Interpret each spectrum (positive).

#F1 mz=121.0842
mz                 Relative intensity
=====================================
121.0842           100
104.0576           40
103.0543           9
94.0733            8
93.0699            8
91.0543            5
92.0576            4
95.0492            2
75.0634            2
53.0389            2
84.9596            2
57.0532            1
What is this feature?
Ion formula C8H10N+; adduct and structure open. The selected precursor is its M+1 isotope peak. Observed at 31 s.

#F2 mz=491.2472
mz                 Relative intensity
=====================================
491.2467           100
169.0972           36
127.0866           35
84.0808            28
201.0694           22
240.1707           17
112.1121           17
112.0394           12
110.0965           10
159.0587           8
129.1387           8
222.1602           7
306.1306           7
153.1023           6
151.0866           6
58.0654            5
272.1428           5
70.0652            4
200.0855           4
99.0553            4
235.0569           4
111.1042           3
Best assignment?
Small ions: 169.0972 C8H13N2O2+, 153.1023 C8H13N2O+, 151.0866 C8H11N2O+, 129.1387 C7H17N2+, 127.0866 C6H11N2O+, 112.1121 C7H14N+, 112.0394 C5H6NO2+, 110.0965 C7H12N+, 99.0553 C4H7N2O+, 84.0808 C5H10N+, 70.0652 C4H8N+, 58.0654 C3H8N+. Ranked ion formulas (unconfirmed): C28H35N4O2S+ (score 0.19, explains 97%). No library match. Observed at 31 s.

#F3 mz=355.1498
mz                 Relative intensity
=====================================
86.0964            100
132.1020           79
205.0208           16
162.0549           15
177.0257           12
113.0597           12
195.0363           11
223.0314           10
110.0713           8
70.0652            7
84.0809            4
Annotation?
Small ions: 132.1020 C6H14NO2+, 113.0597 C6H9O2+, 110.0713 C5H8N3+, 86.0964 C5H12N+, 70.0652 C4H8N+. No formula scored well. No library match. Observed at 31 s.

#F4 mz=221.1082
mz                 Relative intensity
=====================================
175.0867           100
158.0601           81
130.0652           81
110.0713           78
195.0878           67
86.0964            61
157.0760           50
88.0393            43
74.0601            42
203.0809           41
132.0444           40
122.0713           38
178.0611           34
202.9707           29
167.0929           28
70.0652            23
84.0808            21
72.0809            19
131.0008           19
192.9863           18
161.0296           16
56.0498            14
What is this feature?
Small ions: 88.0393 C3H6NO2+, 86.0964 C5H12N+, 84.0808 C5H10N+, 74.0601 C3H8NO+, 72.0809 C4H10N+, 70.0652 C4H8N+, 56.0498 C3H6N+. No formula scored well. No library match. Observed at 31 s.

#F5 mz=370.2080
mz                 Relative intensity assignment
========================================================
110.0713           100                C5H8N3+
251.1503           27                 C12H19N4O2+
370.2088           17                 C16H28N5O5+ (precursor)
223.1555           15                 C11H19N4O+
178.1339           13                 C10H16N3+
86.0965            8                  C5H12N+
83.0604            7                  C4H7N2+
93.0448            6                  C5H5N2+
352.1974           5                  C16H26N5O4+ (H2O lost)
95.0604            5                  C5H7N2+
70.0652            4
220.0316           3
162.0551           3
84.0809            3
Best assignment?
[M+H]+ of C16H27N5O5; a weak lead is CC(C)CC(N)C(=O)NC(C(=O)NC(Cc1cnc[nH]1)C(=O)O)C(C)O or something close to it. Observed at 33 s.

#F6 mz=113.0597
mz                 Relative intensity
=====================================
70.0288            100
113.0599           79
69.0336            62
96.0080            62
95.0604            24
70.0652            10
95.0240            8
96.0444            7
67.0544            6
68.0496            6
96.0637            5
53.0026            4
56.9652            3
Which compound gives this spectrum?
Likely formula C6H8O2 ([M+H]+, ion C6H9O2+). Observed at 33 s.

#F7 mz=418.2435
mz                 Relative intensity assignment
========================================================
86.0965            100                C5H12N+
132.1020           54                 C6H14NO2+
84.0808            14                 C5H10N+
110.0714           8
113.0598           8                  C6H9O2+
72.0809            7                  C4H10N+
129.1022           6
130.0863           6                  C6H12NO2+
147.1128           6
70.0653            5                  C4H8N+
74.0601            4
120.0808           4
Which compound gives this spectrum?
Best ion formula, uncertain: C20H36NO8+. Observed at 33 s.

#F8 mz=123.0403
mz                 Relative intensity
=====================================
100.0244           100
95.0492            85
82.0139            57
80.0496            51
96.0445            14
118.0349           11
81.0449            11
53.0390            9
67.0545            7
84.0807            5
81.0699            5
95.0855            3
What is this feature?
Likely magnesium adduct ion: MgC4H7N2O+. Observed at 34 s.

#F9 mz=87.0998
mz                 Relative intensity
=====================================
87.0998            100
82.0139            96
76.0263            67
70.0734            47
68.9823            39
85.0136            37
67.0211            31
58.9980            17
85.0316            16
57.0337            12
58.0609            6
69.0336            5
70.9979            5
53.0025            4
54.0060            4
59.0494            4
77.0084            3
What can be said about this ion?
Best ion formula, uncertain: C5H12N+. The selected precursor is its M+1 isotope peak. Observed at 34 s.

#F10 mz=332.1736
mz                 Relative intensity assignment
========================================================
86.0964            100                C5H12N+
70.0652            93                 C4H8N+
332.1739           92                 C16H27KN3O2+ (precursor)
72.0809            54                 C4H10N+
84.0808            46                 C5H10N+
116.0707           34                 C5H10NO2+
84.0445            28                 C4H6NO+
110.0714           23                 C5H8N3+
74.0602            14                 C3H8NO+
130.0867           14                 C6H12NO2+
129.1022           13                 C6H13N2O+
147.1130           13                 C6H15N2O2+
185.1649           13                 C10H21N2O+
304.1777           12                 C15H27KN3O+ (CO lost)
243.1328           10
56.0498            10                 C3H6N+
104.1071           10                 C5H14NO+
69.0700            10                 C5H9+
120.0806           9                  C8H10N+
102.0547           9                  C4H8NO2+
215.1395           9
132.1019           8                  C6H14NO2+
Best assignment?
Likely formula C16H27N3O2 ([M+K]+, ion C16H27KN3O2+). This ion alone may not settle the call. Observed at 35 s.

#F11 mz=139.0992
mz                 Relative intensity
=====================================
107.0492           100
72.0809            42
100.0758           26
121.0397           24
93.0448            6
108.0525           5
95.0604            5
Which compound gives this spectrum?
Small ions: 100.0758 C5H10NO+, 93.0448 C5H5N2+, 72.0809 C4H10N+. No formula scored well. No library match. Observed at 35 s.

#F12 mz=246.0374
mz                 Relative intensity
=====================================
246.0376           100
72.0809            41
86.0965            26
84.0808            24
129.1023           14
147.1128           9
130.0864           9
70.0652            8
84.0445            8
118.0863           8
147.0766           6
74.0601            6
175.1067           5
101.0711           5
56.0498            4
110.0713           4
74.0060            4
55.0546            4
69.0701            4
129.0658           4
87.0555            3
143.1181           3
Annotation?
Best ion formula, uncertain: C10H9NNaO5+. This ion alone may not settle the call. Some main peaks are unassigned, so the spectrum may be mixed. Observed at 36 s.

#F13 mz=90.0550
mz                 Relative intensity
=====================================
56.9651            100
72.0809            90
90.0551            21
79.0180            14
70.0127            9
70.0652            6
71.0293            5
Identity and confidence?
Ion formula C3H8NO2+; adduct and structure open. Some main peaks are unassigned, so the spectrum may be mixed. Observed at 36 s.

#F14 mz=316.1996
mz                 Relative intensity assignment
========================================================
316.2000           100                C16H27N3NaO2+ (precursor)
70.0653            63                 C4H8N+
72.0809            14                 C4H10N+
215.1393           10                 C11H18N3Na+•
84.0809            8                  C5H10N+
86.0965            8                  C5H12N+
74.0601            6                  C3H8NO+
120.0809           5                  C8H10N+
169.1336           5                  C9H17N2O+
84.0444            5                  C4H6NO+
151.0615           5
171.1128           4                  C8H15N2O2+
197.1287           4                  C10H17N2O2+
199.1080           4
116.0706           3                  C5H10NO2+
217.1179           3
110.0714           3                  C5H8N3+
129.1025           3                  C6H13N2O+
102.0549           3                  C4H8NO2+
203.1023           2
56.0499            2
60.0447            2
Which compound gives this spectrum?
Likely formula C16H27N3O2 ([M+Na]+, ion C16H27N3NaO2+). This ion alone may not settle the call. Observed at 37 s.

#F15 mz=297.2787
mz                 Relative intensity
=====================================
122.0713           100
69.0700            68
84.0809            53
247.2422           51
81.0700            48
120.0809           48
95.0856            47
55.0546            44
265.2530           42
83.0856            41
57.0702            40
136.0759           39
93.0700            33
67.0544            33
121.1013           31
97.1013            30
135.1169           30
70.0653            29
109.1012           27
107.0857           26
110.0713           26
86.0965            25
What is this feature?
Mass differences fit CH4O to 265.2530. Small ions: 109.1012 C8H13+, 97.1013 C7H13+, 95.0856 C7H11+, 93.0700 C7H9+, 86.0965 C5H12N+, 84.0809 C5H10N+, 83.0856 C6H11+, 81.0700 C6H9+, 70.0653 C4H8N+, 69.0700 C5H9+, 67.0544 C5H7+, 57.0702 C4H9+, 55.0546 C4H7+. No formula scored well. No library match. Observed at 37 s.

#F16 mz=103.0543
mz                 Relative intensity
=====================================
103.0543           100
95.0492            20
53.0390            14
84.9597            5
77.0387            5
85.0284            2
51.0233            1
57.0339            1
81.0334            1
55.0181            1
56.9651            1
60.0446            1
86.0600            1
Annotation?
Ion formula C8H7+; adduct and structure open. Observed at 38 s.

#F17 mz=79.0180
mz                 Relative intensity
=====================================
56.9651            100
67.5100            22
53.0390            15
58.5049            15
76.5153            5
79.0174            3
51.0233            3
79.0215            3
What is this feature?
Best ion formula, uncertain: C5H3O+. May be an in-source fragment. Some main peaks are unassigned, so the spectrum may be mixed. Observed at 39 s.

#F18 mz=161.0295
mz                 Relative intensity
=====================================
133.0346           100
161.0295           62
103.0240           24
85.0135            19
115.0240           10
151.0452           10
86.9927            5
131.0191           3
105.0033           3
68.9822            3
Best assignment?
Likely magnesium adduct ion: MgC4H9O5+. Observed at 39 s.

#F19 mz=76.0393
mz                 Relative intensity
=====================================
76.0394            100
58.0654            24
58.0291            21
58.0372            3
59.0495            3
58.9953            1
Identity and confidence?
Likely formula C2H5NO2 ([M+H]+, ion C2H6NO2+). Observed at 39 s.

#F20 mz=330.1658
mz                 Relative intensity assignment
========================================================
70.0652            100                C4H8N+
185.0922           23                 C8H13N2O3+
215.1391           20                 C10H19N2O3+
72.0808            17                 C4H10N+
330.1657           16                 C14H24N3O6+ (precursor)
213.0871           14                 C9H13N2O4+
88.0393            9                  C3H6NO2+
125.0710           7                  C6H9N2O+
225.1234           6                  C11H17N2O3+
295.1286           5                  C14H19N2O5+ (H2O + NH3 lost)
116.0706           4                  C5H10NO2+
312.1558           4                  C14H22N3O5+ (H2O lost)
118.0863           4
253.1179           3
196.0606           3
231.0972           3
Which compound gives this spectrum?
[M+H]+ of C14H23N3O6; a weak lead is Asp-Pro-Val, CC(C)C(NC(=O)C1CCCN1C(=O)C(N)CC(=O)O)C(=O)O or something close to it. Likely class: Carboxylic acids and derivatives. Observed at 40 s.
Chance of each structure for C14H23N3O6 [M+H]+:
  Asp-Pro-Val, CC(C)C(NC(=O)C1CCCN1C(=O)C(N)CC(=O)O)C(=O)O (0.68)
  none of these (0.32)

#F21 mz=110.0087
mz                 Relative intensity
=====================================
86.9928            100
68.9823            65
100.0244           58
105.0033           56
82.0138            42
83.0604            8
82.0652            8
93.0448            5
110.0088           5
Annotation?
Likely magnesium adduct ion: MgC3H4NO2+. Observed at 41 s.

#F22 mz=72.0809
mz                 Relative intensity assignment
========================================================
55.0546            100                C4H7+ (NH3 lost)
72.0808            91                 C4H10N+ (precursor)
57.0576            27
56.0498            5                  C3H6N+ (CH4 lost)
53.0390            4
What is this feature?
Ion formula C4H10N+; adduct and structure open. May be an in-source fragment. Observed at 42 s.

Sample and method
Species: Mus musculus
Acquired on: Q Exactive
Run details: material: colon contents; treatment: uninfected control; method: reverse phase C8, positive ESI, Q Exactive Plus, ddMS2; time: 89 days post infection
Data set: Mice GIMap Large-Intestine Positive
Repository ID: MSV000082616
